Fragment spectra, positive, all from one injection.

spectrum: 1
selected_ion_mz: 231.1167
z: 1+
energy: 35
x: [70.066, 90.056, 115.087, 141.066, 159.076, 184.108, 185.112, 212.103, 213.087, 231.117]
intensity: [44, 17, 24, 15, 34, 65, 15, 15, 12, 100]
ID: Composition C9H16N3O4+; not identified further. What was isolated is the M+1 isotope of that ion. Estimated probability 0.97. Observed at 5.1 min.

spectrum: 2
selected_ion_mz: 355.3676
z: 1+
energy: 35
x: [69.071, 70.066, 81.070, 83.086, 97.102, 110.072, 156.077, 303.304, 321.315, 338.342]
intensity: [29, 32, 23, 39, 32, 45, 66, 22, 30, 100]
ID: Ion formula probably C22H47N2O+. Estimated probability 0.57. Observed at 5.1 min.
Peak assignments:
69.071 C5H9+
70.066 C4H8N+
81.070 C6H9+
83.086 C6H11+
97.102 C7H13+
338.342 C22H44NO+ (NH3 lost)

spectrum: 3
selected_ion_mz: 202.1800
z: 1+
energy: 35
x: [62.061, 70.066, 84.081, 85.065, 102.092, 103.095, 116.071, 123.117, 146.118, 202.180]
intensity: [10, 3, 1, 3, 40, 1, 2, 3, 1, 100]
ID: Likely 4-Hydroxy-1-(2-hydroxyethyl)-2,2,6,6-tetramethylpiperidine, CC1(C)CC(O)CC(C)(C)N1CCO (C11H23NO2, [M+H]+). Class: Piperidines. Estimated probability 0.78. Observed at 5.1 min.
Chance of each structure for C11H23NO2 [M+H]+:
0.78 4-Hydroxy-1-(2-hydroxyethyl)-2,2,6,6-tetramethylpiperidine, CC1(C)CC(O)CC(C)(C)N1CCO
0.04 1-(2-hydroxyethyl)-2,2,5,6-tetramethylpiperidin-4-ol, CC1C(O)CC(C)(C)N(CCO)C1C
0.04 1-(2-hydroxyethyl)-2,2,5,5-tetramethylpiperidin-4-ol, CC1(C)CN(CCO)C(C)(C)CC1O
0.14 other
Peak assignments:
62.061 C2H8NO+ (C9H16O lost)
70.066 C4H8N+ (C7H16O2 lost)
85.065 C5H9O+ (C6H15NO lost)
102.092 C5H12NO+ (C6H12O lost)
116.071 C5H10NO2+ (C6H14 lost)
123.117 C9H15+ (C2H9NO2 lost)
202.180 C11H24NO2+ precursor

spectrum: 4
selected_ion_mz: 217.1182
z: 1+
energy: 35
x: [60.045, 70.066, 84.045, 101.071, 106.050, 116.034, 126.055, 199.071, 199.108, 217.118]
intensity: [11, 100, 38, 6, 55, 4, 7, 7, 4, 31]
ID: [M+H]+ of C9H16N2O4; a weak lead is prolylthreonine, CC(O)C(NC(=O)C1CCCN1)C(=O)O or something close to it. Class: Carboxylic acids and derivatives. Estimated probability 0.67. Observed at 5.2 min.
Chance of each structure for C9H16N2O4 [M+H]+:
0.67 prolylthreonine, CC(O)C(NC(=O)C1CCCN1)C(=O)O
0.03 CC(CO)(NC(=O)C1CCCN1)C(=O)O
0.30 other
Peak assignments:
60.045 C2H6NO+ (C7H11NO3 lost)
70.066 C4H8N+ (C5H9NO4 lost)
84.045 C4H6NO+ (C5H11NO3 lost)
101.071 C4H9N2O+ (C5H8O3 lost)
106.050 C3H8NO3+ (C6H9NO lost)
116.034 C4H6NO3+ (C5H11NO lost)
126.055 C6H8NO2+ (C3H9NO2 lost)
199.108 C9H15N2O3+ (H2O lost)
217.118 C9H17N2O4+ precursor

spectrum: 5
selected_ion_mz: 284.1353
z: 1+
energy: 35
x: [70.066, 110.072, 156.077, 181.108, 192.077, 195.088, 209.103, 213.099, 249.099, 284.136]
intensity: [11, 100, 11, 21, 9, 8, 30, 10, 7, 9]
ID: [M+H]+ of C11H17N5O4; a weak lead is CC(N)C(=O)NC(Cc1cnc[nH]1)C(=O)NCC(=O)O or something close to it. Class: Polypeptides. Estimated probability 0.63. Observed at 5.2 min.
Chance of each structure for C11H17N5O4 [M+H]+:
0.63 CC(N)C(=O)NC(Cc1cnc[nH]1)C(=O)NCC(=O)O
0.37 other
Peak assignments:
70.066 C4H8N+
110.072 C5H8N3+ (C6H10N2O4 lost)
156.077 C6H10N3O2+ (C5H8N2O2 lost)
181.108 C8H13N4O+ (C3H5NO3 lost)
192.077 C9H10N3O2+ (C2H8N2O2 lost)
195.088 C8H11N4O2+ (C3H7NO2 lost)
209.103 C9H13N4O2+ (C2H5NO2 lost)
213.099 C8H13N4O3+ (C3H5NO lost)
249.099 C11H13N4O3+ (H2O + NH3 lost)
284.136 C11H18N5O4+ precursor

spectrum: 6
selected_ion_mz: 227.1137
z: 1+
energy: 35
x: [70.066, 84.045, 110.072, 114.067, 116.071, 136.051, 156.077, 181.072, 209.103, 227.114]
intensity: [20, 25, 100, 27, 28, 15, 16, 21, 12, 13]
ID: Fragments with one fitting formula: 156.077 C6H10N3O2+, 116.071 C5H10NO2+, 114.067 C4H8N3O+, 110.072 C5H8N3+, 84.045 C4H6NO+, 70.066 C4H8N+. Commonly read as 110.072 (histidine immonium), 84.045 (glutamate or glutamine fragment), 70.066 (proline immonium), though other structures fit. Formula: undetermined. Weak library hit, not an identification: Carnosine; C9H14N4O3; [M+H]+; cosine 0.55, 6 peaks. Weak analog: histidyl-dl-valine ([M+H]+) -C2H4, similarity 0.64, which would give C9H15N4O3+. The spectrum may be mixed. Observed at 5.2 min.

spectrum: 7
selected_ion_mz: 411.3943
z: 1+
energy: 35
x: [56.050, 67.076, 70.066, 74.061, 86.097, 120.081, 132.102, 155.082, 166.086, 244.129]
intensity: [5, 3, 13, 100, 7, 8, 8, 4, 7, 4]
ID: Candidate ion formulas, none certain: C25H51N2O2+ (55% of fragment height). If right, neutral C25H50N2O2, [M+H]+. Under C25H51N2O2+: fragments: 132.102 C6H14NO2+, 120.081 C8H10N+, 86.097 C5H12N+, 74.061 C3H8NO+, 70.066 C4H8N+, 56.050 C3H6N+. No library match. Observed at 5.2 min.

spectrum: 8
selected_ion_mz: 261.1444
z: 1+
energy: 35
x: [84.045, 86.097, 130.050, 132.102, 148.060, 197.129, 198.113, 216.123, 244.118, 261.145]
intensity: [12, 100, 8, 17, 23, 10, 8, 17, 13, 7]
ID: [M+H]+ of C11H20N2O5; probably Leu-Glu, CC(C)CC(N)C(=O)NC(CCC(=O)O)C(=O)O or a near isomer. Class: Carboxylic acids and derivatives. Estimated probability 0.82. Observed at 5.2 min.
Chance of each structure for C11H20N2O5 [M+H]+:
0.82 Leu-Glu, CC(C)CC(N)C(=O)NC(CCC(=O)O)C(=O)O
0.18 other
Peak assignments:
84.045 C4H6NO+ (C7H15NO4 lost)
86.097 C5H12N+ (C6H9NO5 lost)
130.050 C5H8NO3+ (C6H13NO2 lost)
132.102 C6H14NO2+ (C5H7NO3 lost)
148.060 C5H10NO4+ (C6H11NO lost)
197.129 C10H17N2O2+ (CH2O2 + H2O lost)
198.113 C10H16NO3+ (CH5NO2 lost)
216.123 C10H18NO4+ (CH3NO lost)
244.118 C11H18NO5+ (NH3 lost)
261.145 C11H21N2O5+ precursor

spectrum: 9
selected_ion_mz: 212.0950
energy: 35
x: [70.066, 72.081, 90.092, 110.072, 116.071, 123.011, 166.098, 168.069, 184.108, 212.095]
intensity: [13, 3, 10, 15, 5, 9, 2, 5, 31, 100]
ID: Fragments with one fitting formula: 110.072 C5H8N3+, 90.092 C4H12NO+, 72.081 C4H10N+, 70.066 C4H8N+. Commonly read as 110.072 (histidine immonium), 70.066 (proline immonium), though other structures fit. Formula: undetermined. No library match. The spectrum may be mixed. Observed at 5.2 min.

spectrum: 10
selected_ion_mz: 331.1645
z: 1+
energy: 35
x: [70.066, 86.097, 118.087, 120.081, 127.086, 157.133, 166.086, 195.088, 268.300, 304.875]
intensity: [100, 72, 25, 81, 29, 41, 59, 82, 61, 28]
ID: The ion at 166.086 would be the monomer if this is a proton-bound dimer. Fragments with one fitting formula: 120.081 C8H10N+, 118.087 C5H12NO2+, 86.097 C5H12N+, 70.066 C4H8N+. Commonly read as 120.081 (phenylalanine immonium), 86.097 (leucine or isoleucine immonium), 70.066 (proline immonium), though other structures fit. Formula: undetermined. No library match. The spectrum may be mixed. Observed at 5.3 min.

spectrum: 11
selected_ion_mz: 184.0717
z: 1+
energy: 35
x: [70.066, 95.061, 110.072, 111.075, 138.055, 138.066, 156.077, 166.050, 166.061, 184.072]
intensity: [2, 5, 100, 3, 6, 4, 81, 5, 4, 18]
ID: Likely 2-formamido-3-(1H-imidazol-5-yl)propanoic acid, O=CNC(Cc1cnc[nH]1)C(=O)O (C7H9N3O3, [M+H]+). Class: Carboxylic acids and derivatives. Estimated probability 0.73. Observed at 5.3 min.
Chance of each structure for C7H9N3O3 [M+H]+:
0.73 2-formamido-3-(1H-imidazol-5-yl)propanoic acid, O=CNC(Cc1cnc[nH]1)C(=O)O
0.27 other
Peak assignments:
95.061 C5H7N2+ (C2H3NO3 lost)
110.072 C5H8N3+ histidine immonium
138.066 C6H8N3O+ (CH2O2 lost)
156.077 C6H10N3O2+ (CO lost)
166.061 C7H8N3O2+ (H2O lost)
184.072 C7H10N3O3+ precursor

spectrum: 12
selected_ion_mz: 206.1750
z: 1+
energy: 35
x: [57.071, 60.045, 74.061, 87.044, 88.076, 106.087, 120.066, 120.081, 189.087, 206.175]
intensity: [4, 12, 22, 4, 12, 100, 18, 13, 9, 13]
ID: Ion C10H24NO3+, likely [M+H]+ of C10H23NO3; structure open. Estimated probability 0.71. Observed at 5.3 min.
Chance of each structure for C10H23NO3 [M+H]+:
0.18 1-[bis(2-hydroxyethyl)amino]hexan-1-ol, CCCCCC(O)N(CCO)CCO
0.17 2-[bis(2-hydroxyethyl)amino]-2-ethylbutan-1-ol, CCC(CC)(CO)N(CCO)CCO
0.65 other
Peak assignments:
57.071 C4H9+ (C6H15NO3 lost)
60.045 C2H6NO+ (C8H18O2 lost)
74.061 C3H8NO+ (C7H16O2 lost)
88.076 C4H10NO+ (C6H14O2 lost)
106.087 C4H12NO2+ (C6H12O lost)
120.066 C4H10NO3+ (C6H14 lost)
206.175 C10H24NO3+ precursor

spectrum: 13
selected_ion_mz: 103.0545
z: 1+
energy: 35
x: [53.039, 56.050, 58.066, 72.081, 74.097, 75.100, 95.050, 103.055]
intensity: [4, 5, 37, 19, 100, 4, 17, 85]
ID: Ion formula probably C8H7+. This spectrum alone may not be enough to confirm it. Observed at 5.3 min.

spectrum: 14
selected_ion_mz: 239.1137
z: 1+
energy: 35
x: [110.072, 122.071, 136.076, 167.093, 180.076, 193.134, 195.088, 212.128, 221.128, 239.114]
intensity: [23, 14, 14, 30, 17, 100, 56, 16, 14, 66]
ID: Composition C10H15N4O3+; not identified further. Class: Carboxylic acids and derivatives. Estimated probability 0.98. Observed at 5.3 min.
Chance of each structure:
0.29 Thr-His, CC(O)C(N)C(=O)NC(Cc1cnc[nH]1)C(=O)O as [M+H-H2O]+
0.03 CC(O)C1NC(=O)C(Cc2cnc[nH]2)NC1=O as [M+H]+ (in silico)
0.68 other
Peak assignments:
110.072 C5H8N3+ (C5H7NO3 lost)
122.071 C6H8N3+ (C4H7NO3 lost)
136.076 C8H10NO+ (C2H5N3O2 lost)
167.093 C7H11N4O+ (C3H4O2 lost)
180.076 C8H10N3O2+ (C2H5NO lost)
195.088 C8H11N4O2+ (C2H4O lost)
239.114 C10H15N4O3+ precursor

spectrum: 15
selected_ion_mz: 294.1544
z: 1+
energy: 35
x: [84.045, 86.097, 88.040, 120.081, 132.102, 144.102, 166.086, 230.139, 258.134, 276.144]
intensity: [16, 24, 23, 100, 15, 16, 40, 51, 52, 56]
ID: Ion C12H24NO7+, likely [M+H]+ of C12H23NO7; structure open. Class: Carboxylic acids and derivatives. Estimated probability 0.89. Observed at 5.3 min.
Peak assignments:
84.045 C4H6NO+
86.097 C5H12N+
88.040 C3H6NO2+
120.081 C8H10N+ (C4H14O7 lost)
132.102 C6H14NO2+ (C6H10O5 lost)
144.102 C7H14NO2+ (C5H10O5 lost)
166.086 C9H12NO2+ (C3H12O5 lost)
230.139 C11H20NO4+ (CH2O2 + H2O lost)
258.134 C12H20NO5+ (2 H2O lost)
276.144 C12H22NO6+ (H2O lost)

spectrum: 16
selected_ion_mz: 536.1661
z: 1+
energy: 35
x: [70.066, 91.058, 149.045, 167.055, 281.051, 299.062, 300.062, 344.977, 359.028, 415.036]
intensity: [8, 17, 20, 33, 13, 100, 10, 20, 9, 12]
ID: Fragments with one fitting formula: 149.045 C5H9O5+, 70.066 C4H8N+. Formula: undetermined. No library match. Observed at 5.3 min.

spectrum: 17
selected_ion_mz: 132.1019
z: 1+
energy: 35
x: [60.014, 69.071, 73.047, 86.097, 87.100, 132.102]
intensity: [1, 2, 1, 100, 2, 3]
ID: [M+H]+ of C6H13NO2; a weak lead is Leucine, CC(C)CC(N)C(=O)O or something close to it. Class: Carboxylic acids and derivatives. Estimated probability 0.56. Observed at 5.3 min.
Chance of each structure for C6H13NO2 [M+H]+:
0.56 Leucine, CC(C)CC(N)C(=O)O
0.08 Isoleucine, CCC(C)C(N)C(=O)O
0.36 other
Peak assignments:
86.097 C5H12N+ (CH2O2 lost)
132.102 C6H14NO2+ precursor

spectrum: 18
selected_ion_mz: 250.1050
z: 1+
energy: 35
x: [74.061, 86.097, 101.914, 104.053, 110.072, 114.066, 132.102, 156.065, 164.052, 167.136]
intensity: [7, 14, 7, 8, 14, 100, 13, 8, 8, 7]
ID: Fragments with one fitting formula: 156.065 C7H10NO3+, 132.102 C6H14NO2+, 114.066 C4H8N3O+, 110.072 C5H8N3+, 86.097 C5H12N+. Formula: undetermined. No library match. Observed at 5.3 min.

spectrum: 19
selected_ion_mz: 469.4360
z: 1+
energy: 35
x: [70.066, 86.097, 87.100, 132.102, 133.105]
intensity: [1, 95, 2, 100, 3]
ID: Ion formula probably C28H57N2O3+. Class: Carboxylic acids and derivatives. Estimated probability 0.87. Observed at 5.3 min.
Peak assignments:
86.097 C5H12N+
132.102 C6H14NO2+

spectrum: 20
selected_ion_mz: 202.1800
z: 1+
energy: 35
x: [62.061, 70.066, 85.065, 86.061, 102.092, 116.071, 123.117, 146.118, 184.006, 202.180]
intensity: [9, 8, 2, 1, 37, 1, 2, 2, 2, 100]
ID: Likely 4-Hydroxy-1-(2-hydroxyethyl)-2,2,6,6-tetramethylpiperidine, CC1(C)CC(O)CC(C)(C)N1CCO (C11H23NO2, [M+H]+). Class: Piperidines. Estimated probability 0.76. Observed at 5.3 min.
Chance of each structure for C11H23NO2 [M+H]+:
0.76 4-Hydroxy-1-(2-hydroxyethyl)-2,2,6,6-tetramethylpiperidine, CC1(C)CC(O)CC(C)(C)N1CCO
0.04 1-(2-hydroxyethyl)-2,2,5,6-tetramethylpiperidin-4-ol, CC1C(O)CC(C)(C)N(CCO)C1C
0.04 1-(2-hydroxyethyl)-2,2,5,5-tetramethylpiperidin-4-ol, CC1(C)CN(CCO)C(C)(C)CC1O
0.16 other
Peak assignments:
62.061 C2H8NO+ (C9H16O lost)
70.066 C4H8N+ (C7H16O2 lost)
85.065 C5H9O+ (C6H15NO lost)
102.092 C5H12NO+ (C6H12O lost)
123.117 C9H15+ (C2H9NO2 lost)
146.118 C7H16NO2+ (C4H8 lost)
202.180 C11H24NO2+ precursor

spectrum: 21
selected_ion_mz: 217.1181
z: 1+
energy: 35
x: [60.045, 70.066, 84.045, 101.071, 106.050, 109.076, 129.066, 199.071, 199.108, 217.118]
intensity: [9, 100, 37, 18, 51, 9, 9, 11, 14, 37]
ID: [M+H]+ of C9H16N2O4; a weak lead is prolylthreonine, CC(O)C(NC(=O)C1CCCN1)C(=O)O or something close to it. Class: Carboxylic acids and derivatives. Estimated probability 0.63. Observed at 5.3 min.
Chance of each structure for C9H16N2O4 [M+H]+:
0.63 prolylthreonine, CC(O)C(NC(=O)C1CCCN1)C(=O)O
0.03 CC(CO)(NC(=O)C1CCCN1)C(=O)O
0.34 other
Peak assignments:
60.045 C2H6NO+ (C7H11NO3 lost)
70.066 C4H8N+ (C5H9NO4 lost)
84.045 C4H6NO+ (C5H11NO3 lost)
101.071 C4H9N2O+ (C5H8O3 lost)
106.050 C3H8NO3+ (C6H9NO lost)
109.076 C6H9N2+ (C3H8O4 lost)
129.066 C5H9N2O2+ (C4H8O2 lost)
199.108 C9H15N2O3+ (H2O lost)
217.118 C9H17N2O4+ precursor

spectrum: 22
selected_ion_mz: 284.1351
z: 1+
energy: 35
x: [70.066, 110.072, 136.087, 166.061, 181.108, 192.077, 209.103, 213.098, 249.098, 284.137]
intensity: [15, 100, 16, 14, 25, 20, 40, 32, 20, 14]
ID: [M+H]+ of C11H17N5O4; a weak lead is CC(N)C(=O)NC(Cc1cnc[nH]1)C(=O)NCC(=O)O or something close to it. Class: Polypeptides. Estimated probability 0.62. Observed at 5.3 min.
Chance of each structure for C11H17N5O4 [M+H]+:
0.62 CC(N)C(=O)NC(Cc1cnc[nH]1)C(=O)NCC(=O)O
0.38 other
Peak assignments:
70.066 C4H8N+
110.072 C5H8N3+ (C6H10N2O4 lost)
136.087 C7H10N3+ (C4H8N2O4 lost)
166.061 C7H8N3O2+ (C4H10N2O2 lost)
181.108 C8H13N4O+ (C3H5NO3 lost)
192.077 C9H10N3O2+ (C2H8N2O2 lost)
209.103 C9H13N4O2+ (C2H5NO2 lost)
213.098 C8H13N4O3+ (C3H5NO lost)
249.098 C11H13N4O3+ (H2O + NH3 lost)
284.137 C11H18N5O4+ precursor

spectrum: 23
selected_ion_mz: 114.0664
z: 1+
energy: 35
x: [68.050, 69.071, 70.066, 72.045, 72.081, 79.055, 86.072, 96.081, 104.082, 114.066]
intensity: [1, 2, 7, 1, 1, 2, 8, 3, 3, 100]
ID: Tentatively Creatinine, CN1CC(=O)NC1=N (C4H7N3O, [M+H]+). Observed at 5.3 min.

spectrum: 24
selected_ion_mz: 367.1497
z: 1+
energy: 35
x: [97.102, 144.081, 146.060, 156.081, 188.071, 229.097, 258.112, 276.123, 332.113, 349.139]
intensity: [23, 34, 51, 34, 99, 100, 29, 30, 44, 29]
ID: [M+H]+ of C17H22N2O7; probably 1-beta-D-Glucopyranosyl-L-tryptophan, NC(Cc1cn(C2OC(CO)C(O)C(O)C2O)c2ccccc12)C(=O)O or a near isomer. Estimated probability 0.82. Observed at 5.3 min.
Chance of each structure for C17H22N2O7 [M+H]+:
0.30 Tryptophan 2-C-mannoside, NC(Cc1c(C2OC(CO)C(O)C(O)C2O)[nH]c2ccccc12)C(=O)O
0.22 1-beta-D-Glucopyranosyl-L-tryptophan, NC(Cc1cn(C2OC(CO)C(O)C(O)C2O)c2ccccc12)C(=O)O
0.03 O=C(O)C1Cc2c([nH]c3ccccc23)C(C(O)C(O)C(O)C(O)CO)N1
0.45 other
Peak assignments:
97.102 C7H13+
144.081 C10H10N+
146.060 C9H8NO+
156.081 C11H10N+
188.071 C11H10NO2+ (C6H13NO5 lost)
229.097 C13H13N2O2+ (C4H10O5 lost)
258.112 C15H16NO3+ (C2H7NO4 lost)
276.123 C15H18NO4+ (C2H5NO3 lost)
332.113 C17H18NO6+ (H2O + NH3 lost)

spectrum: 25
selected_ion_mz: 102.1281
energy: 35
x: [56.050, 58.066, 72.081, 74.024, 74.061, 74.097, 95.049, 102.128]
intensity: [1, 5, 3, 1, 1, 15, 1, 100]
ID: Tentatively Triethylamine, CCN(CC)CC (C6H15N, [M+H]+). Estimated probability 0.55. Observed at 5.4 min.
Chance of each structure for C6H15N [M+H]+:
0.55 Triethylamine, CCN(CC)CC
0.45 other
Peak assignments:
58.066 C3H8N+ (C3H8 lost)
72.081 C4H10N+ (C2H6 lost)
74.097 C4H12N+ (C2H4 lost)
102.128 C6H16N+ precursor

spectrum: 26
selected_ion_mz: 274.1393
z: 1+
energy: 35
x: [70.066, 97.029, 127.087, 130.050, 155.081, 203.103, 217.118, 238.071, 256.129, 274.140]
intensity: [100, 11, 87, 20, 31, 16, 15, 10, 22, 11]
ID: [M+H]+ of C11H19N3O5; a weak lead is Gly-Pro-Thr, CC(O)C(NC(=O)C1CCCN1C(=O)CN)C(=O)O or something close to it. Class: Polypeptides. Estimated probability 0.51. Observed at 5.4 min.
Chance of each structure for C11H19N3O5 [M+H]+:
0.38 Gly-Pro-Thr, CC(O)C(NC(=O)C1CCCN1C(=O)CN)C(=O)O
0.62 other
Peak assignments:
70.066 C4H8N+
97.029 C5H5O2+ (C6H15N3O3 lost)
127.087 C6H11N2O+ (C5H9NO4 lost)
130.050 C5H8NO3+ (C6H12N2O2 lost)
155.081 C7H11N2O2+ (C4H9NO3 lost)
203.103 C8H15N2O4+ (C3H5NO lost)
217.118 C9H17N2O4+ (C2H3NO lost)
256.129 C11H18N3O4+ (H2O lost)
274.140 C11H20N3O5+ precursor

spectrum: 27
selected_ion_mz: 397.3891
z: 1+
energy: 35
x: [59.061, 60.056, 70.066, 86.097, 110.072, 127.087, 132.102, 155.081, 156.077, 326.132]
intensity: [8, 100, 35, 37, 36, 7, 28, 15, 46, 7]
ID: Fragments with one fitting formula: 156.077 C6H10N3O2+, 155.081 C7H11N2O2+, 132.102 C6H14NO2+, 127.087 C6H11N2O+, 110.072 C5H8N3+, 86.097 C5H12N+, 70.066 C4H8N+. Commonly read as 110.072 (histidine immonium), 86.097 (leucine or isoleucine immonium), 70.066 (proline immonium), though other structures fit. Formula: undetermined. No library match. Observed at 5.4 min.

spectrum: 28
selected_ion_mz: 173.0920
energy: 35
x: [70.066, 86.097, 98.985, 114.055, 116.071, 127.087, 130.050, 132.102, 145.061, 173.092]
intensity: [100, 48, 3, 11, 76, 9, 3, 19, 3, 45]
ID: [M+H]+ of C7H12N2O3; a weak lead is Glycyl-L-proline, NCC(=O)N1CCCC1C(=O)O or something close to it. Class: Carboxylic acids and derivatives. Estimated probability 0.53. Observed at 5.4 min.
Chance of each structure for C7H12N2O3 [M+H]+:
0.53 Glycyl-L-proline, NCC(=O)N1CCCC1C(=O)O
0.47 other
Peak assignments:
70.066 C4H8N+ (C3H5NO3 lost)
86.097 C5H12N+ (C2HNO3 lost)
114.055 C5H8NO2+ (C2H5NO lost)
116.071 C5H10NO2+ (C2H3NO lost)
127.087 C6H11N2O+ (CH2O2 lost)
173.092 C7H13N2O3+ precursor

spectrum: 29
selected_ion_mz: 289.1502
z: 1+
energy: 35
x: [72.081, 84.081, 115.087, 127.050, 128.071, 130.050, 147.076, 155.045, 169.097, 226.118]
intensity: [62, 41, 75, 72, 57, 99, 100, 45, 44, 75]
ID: Ion formula probably C11H21N4O5+. Class: Carboxylic acids and derivatives. Estimated probability 0.71. Observed at 5.4 min.
Chance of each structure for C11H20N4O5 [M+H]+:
0.31 Ala-Ala-Gln, CC(N)C(=O)NC(C)C(=O)NC(CCC(N)=O)C(=O)O
0.08 Gly-Asn-Val, CC(C)C(NC(=O)C(CC(N)=O)NC(=O)CN)C(=O)O
0.61 other
Peak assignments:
72.081 C4H10N+
84.081 C5H10N+
115.087 C5H11N2O+ (C6H10N2O4 lost)
127.050 C5H7N2O2+ (C6H14N2O3 lost)
128.071 C6H10NO2+ (C5H11N3O3 lost)
130.050 C5H8NO3+ (C6H13N3O2 lost)
147.076 C5H11N2O3+ (C6H10N2O2 lost)
155.045 C6H7N2O3+ (C5H14N2O2 lost)
169.097 C8H13N2O2+ (C3H8N2O3 lost)
226.118 C10H16N3O3+ (CH5NO2 lost)

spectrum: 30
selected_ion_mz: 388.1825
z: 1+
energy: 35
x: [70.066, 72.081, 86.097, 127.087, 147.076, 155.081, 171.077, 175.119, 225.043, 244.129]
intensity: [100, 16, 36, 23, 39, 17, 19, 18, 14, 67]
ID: Fragments with one fitting formula: 171.077 C7H11N2O3+, 155.081 C7H11N2O2+, 147.076 C5H11N2O3+, 127.087 C6H11N2O+, 86.097 C5H12N+, 72.081 C4H10N+, 70.066 C4H8N+. Commonly read as 86.097 (leucine or isoleucine immonium), 70.066 (proline immonium), though other structures fit. Formula: undetermined. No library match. Observed at 5.4 min.

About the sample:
Organism: Bacteroides fragilis
Mass spectrometer: Thermo Q-Exactive HF
Sample metadata: material: microbial cells; method: HILIC-HRMS; strain: ATCC 25285; treatment: 13C-labelled inulin tracer; time: 24 h; sample source: Bacteroides fragilis cells
Title: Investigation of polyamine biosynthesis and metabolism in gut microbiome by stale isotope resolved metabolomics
